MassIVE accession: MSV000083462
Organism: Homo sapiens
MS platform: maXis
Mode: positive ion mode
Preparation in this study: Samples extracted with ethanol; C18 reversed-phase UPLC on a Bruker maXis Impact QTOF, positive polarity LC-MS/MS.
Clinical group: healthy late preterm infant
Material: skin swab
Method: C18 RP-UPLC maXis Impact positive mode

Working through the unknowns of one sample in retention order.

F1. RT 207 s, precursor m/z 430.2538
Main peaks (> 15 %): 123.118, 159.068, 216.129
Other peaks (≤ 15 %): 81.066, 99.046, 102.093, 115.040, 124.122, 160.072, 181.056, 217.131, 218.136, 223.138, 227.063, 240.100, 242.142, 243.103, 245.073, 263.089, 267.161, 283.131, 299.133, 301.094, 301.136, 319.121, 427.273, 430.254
Fragments with one fitting formula: 123.118 C9H15+, 102.093 C5H12NO+, 99.046 C5H7O2+. No formula scored well. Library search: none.

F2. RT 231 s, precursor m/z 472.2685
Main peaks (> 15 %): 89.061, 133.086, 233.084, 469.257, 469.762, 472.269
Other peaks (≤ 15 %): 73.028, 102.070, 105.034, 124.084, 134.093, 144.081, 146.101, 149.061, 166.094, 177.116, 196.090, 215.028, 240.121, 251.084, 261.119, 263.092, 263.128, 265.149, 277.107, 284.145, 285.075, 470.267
Fragments with one fitting formula: 89.061 C4H9O2+, 73.028 C3H5O2+. Often a marker: 89.061 (polyethylene glycol unit); isomers are possible. No formula scored well. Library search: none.

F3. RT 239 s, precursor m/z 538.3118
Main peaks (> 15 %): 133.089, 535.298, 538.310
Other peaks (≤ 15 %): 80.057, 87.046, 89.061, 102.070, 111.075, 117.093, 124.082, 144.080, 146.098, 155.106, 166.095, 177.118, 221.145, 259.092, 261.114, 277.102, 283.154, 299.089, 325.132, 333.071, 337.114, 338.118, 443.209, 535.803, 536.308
Fragments with one fitting formula: 117.093 C6H13O2+, 89.061 C4H9O2+, 87.046 C4H7O2+. Often a marker: 89.061 (polyethylene glycol unit); isomers are possible. No formula scored well. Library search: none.

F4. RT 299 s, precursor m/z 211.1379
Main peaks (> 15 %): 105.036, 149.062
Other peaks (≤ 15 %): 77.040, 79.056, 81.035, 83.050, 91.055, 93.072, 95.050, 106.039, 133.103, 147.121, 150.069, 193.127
No formula scored well. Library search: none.
